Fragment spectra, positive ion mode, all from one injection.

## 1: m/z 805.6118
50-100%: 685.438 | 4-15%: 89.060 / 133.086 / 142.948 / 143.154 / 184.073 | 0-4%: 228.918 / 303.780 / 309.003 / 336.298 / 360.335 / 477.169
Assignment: Small ions: 143.154 C8H19N2+, 89.060 C4H9O2+. No confident formula. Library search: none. Observed at 7.9 min. Collision energy 35.

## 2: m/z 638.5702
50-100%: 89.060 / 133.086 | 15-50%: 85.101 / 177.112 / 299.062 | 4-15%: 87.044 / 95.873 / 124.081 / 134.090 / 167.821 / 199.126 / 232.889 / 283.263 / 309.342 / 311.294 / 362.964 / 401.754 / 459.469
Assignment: C39H76NO5+; most likely C39H72O5 as [M+NH4]+. No structure assigned. Estimated probability 0.82. Observed at 8.5 min. Collision energy 35.
Fragment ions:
  311.294 = C20H39O2+
  283.263 = C18H35O2+
  87.044 = C4H7O2+
  85.101 = C6H13+

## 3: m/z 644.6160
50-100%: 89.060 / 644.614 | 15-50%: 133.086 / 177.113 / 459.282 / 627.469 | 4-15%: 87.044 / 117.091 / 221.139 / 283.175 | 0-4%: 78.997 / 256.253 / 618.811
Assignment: Small ions: 117.091 C6H13O2+, 89.060 C4H9O2+, 87.044 C4H7O2+. No confident formula. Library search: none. The spectrum may be mixed. Observed at 8.3 min. Collision energy 35.

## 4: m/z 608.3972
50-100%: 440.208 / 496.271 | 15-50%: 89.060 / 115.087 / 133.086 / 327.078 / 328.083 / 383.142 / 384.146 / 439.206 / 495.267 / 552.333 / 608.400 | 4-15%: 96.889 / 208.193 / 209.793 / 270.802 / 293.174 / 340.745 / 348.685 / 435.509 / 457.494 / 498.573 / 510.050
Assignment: Mass differences fit C4H8 to 552.333. Small ions: 115.087 C5H11N2O+, 89.060 C4H9O2+. No confident formula. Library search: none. The spectrum may be mixed. Observed at 8.0 min. Collision energy 35.

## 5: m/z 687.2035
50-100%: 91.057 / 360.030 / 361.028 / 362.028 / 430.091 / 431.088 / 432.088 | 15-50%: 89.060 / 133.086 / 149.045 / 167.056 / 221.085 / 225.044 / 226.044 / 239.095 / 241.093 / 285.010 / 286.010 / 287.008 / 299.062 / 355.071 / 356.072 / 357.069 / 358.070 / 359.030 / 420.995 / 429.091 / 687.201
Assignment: Small ions: 89.060 C4H9O2+. No confident formula. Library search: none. Observed at 8.4 min. Collision energy 35.

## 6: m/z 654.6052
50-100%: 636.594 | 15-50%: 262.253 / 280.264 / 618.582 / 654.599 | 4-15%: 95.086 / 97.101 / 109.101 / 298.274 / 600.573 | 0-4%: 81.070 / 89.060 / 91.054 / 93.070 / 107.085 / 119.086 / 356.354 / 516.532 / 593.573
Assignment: Tentatively the lipid Cer 40:1;O4 (C40H79NO5, [M+H]+). Estimated probability 0.64. Observed at 9.0 min. Collision energy 35.
Fragment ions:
  654.599 = precursor
  636.594 = C40H78NO4+ (H2O lost)
  618.582 = C40H76NO3+ (2 H2O lost)
  600.573 = C40H74NO2+ (3 H2O lost)
  298.274 = C18H36NO2+
  280.264 = C18H34NO+
  262.253 = C18H32N+
  109.101 = C8H13+
  97.101 = C7H13+
  95.086 = C7H11+

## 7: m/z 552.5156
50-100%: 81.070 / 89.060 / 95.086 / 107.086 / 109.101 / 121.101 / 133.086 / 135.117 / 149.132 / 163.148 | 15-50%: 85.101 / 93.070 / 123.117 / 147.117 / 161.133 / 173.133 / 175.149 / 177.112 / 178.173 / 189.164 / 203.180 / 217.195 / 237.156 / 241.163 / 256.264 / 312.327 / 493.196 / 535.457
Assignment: Small ions: 173.133 C13H17+, 163.148 C12H19+, 161.133 C12H17+, 149.132 C11H17+, 147.117 C11H15+, 135.117 C10H15+, 123.117 C9H15+, 121.101 C9H13+, 109.101 C8H13+, 107.086 C8H11+, 95.086 C7H11+, 93.070 C7H9+, 89.060 C4H9O2+, 85.101 C6H13+, 81.070 C6H9+. No confident formula. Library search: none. Observed at 8.9 min. Collision energy 35.

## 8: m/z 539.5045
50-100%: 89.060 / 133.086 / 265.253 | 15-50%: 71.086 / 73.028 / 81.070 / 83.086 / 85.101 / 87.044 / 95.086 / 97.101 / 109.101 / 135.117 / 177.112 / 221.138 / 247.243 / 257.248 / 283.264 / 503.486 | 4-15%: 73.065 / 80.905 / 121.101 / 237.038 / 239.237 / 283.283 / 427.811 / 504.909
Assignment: Tentative composition C34H67O4+. Estimated probability 0.78. The spectrum may be mixed. Observed at 8.9 min. Collision energy 35.
Fragment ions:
  283.264 = C18H35O2+
  265.253 = C18H33O+
  257.248 = C16H33O2+
  247.243 = C18H31+
  239.237 = C16H31O+
  135.117 = C10H15+
  121.101 = C9H13+
  109.101 = C8H13+
  97.101 = C7H13+
  95.086 = C7H11+
  87.044 = C4H7O2+
  85.101 = C6H13+
  83.086 = C6H11+
  81.070 = C6H9+
  73.065 = C4H9O+
  73.028 = C3H5O2+
  71.086 = C5H11+

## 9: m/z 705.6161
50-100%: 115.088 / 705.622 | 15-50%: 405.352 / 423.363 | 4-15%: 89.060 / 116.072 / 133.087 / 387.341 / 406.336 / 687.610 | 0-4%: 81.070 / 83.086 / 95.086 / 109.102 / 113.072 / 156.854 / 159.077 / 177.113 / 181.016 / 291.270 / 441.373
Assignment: Small ions: 89.060 C4H9O2+, 81.070 C6H9+. No confident formula. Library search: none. Observed at 7.9 min. Collision energy 35.

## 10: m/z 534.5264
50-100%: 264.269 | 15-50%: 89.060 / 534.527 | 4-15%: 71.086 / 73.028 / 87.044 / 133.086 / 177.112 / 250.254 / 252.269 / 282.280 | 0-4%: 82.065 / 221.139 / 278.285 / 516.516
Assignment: C35H68NO2+; most likely C35H69NO3 as [M+H-H2O]+. No structure assigned. Likely class: Sphingolipids. Estimated probability 0.98. The spectrum may be mixed. Observed at 8.2 min. Collision energy 35.
Fragment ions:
  534.527 = precursor
  282.280 = C18H36NO+
  264.269 = C18H34N+
  252.269 = C17H34N+
  250.254 = C17H32N+
  87.044 = C4H7O2+
  73.028 = C3H5O2+
  71.086 = C5H11+

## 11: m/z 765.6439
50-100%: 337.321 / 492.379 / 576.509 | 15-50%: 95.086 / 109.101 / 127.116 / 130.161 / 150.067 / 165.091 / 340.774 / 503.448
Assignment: Tentative composition C46H86NO7+. The selected precursor is its M+1 isotope peak. Observed at 9.0 min. Collision energy 35.

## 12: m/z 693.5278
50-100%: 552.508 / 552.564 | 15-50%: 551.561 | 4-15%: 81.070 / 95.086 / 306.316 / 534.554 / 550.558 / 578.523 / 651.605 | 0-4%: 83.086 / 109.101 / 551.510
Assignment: Lipid PE 32:0 (C37H74NO8P, [M+H]+); chains and positions are not fixed. The selected precursor is its M+1 isotope peak. Estimated probability 0.91. The spectrum may be mixed. Observed at 7.7 min. Collision energy 35.

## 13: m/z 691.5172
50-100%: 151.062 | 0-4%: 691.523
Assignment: Small ions: 151.062 C6H7N4O+. Ranked ion formulas (unconfirmed): C42H67N4O4+, score 0.08. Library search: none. Observed at 8.2 min. Collision energy 35.

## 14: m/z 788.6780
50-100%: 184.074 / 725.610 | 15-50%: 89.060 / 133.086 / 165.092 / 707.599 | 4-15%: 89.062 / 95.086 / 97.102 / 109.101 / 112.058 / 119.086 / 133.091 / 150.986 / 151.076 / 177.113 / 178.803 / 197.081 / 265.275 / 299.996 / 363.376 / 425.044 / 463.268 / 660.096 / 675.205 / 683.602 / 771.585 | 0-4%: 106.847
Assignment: Small ions: 165.092 C10H13O2+, 151.076 C9H11O2+, 119.086 C9H11+, 109.101 C8H13+, 95.086 C7H11+, 89.060 C4H9O2+. No confident formula. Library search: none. The spectrum may be mixed. Observed at 8.1 min. Collision energy 35.

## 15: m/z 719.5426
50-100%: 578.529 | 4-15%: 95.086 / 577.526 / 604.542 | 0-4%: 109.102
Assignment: Probably PE 34:1, C39H76NO8P, as [M+H]+. The selected precursor is its M+1 isotope peak. Estimated probability 0.84. Observed at 7.6 min. Collision energy 35.

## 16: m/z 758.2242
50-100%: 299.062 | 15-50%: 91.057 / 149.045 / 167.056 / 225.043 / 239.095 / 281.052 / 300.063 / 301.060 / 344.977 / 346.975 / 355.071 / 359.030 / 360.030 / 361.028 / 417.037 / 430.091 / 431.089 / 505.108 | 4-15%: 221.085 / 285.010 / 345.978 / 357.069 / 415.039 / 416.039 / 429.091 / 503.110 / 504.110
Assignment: Small ions: 149.045 C5H9O5+. No confident formula. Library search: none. Observed at 9.0 min. Collision energy 35.

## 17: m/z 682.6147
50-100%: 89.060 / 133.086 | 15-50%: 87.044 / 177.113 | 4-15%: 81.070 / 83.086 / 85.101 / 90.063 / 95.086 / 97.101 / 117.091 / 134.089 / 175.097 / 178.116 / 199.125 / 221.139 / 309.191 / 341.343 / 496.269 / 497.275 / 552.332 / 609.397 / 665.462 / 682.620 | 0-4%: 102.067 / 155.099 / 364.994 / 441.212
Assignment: Probably CE 18:2;O, C45H76O3, as [M+NH4]+. Estimated probability 0.70. The spectrum may be mixed. Observed at 7.7 min. Collision energy 35.
Fragment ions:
  682.620 = precursor
  117.091 = C6H13O2+
  97.101 = C7H13+
  95.086 = C7H11+
  87.044 = C4H7O2+
  85.101 = C6H13+
  83.086 = C6H11+
  81.070 = C6H9+

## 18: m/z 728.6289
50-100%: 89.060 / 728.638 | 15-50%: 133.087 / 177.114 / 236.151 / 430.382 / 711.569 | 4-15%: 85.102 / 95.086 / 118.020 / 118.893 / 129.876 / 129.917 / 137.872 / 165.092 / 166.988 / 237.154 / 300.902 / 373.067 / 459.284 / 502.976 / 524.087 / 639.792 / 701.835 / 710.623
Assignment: Small ions: 95.086 C7H11+, 85.102 C6H13+. No confident formula. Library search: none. The spectrum may be mixed. Observed at 8.1 min. Collision energy 35.

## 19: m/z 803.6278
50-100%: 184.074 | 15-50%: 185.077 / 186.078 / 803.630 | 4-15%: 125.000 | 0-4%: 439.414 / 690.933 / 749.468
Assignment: Tentative composition C44H88N2O8P+. This ion alone may not settle the call. Estimated probability 0.83. Observed at 8.0 min. Collision energy 35.
Fragment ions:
  803.630 = precursor
  184.074 = C5H15NO4P+
  125.000 = C2H6O4P+

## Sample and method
Species: Homo sapiens
Acquired on: Obitrap ID-X Tribrid
Clinical group: deceased body donor
Material: tibial bone
Time: 219 days post-mortem
Method: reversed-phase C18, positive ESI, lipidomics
Decomposition stage: Skeletonised
Title: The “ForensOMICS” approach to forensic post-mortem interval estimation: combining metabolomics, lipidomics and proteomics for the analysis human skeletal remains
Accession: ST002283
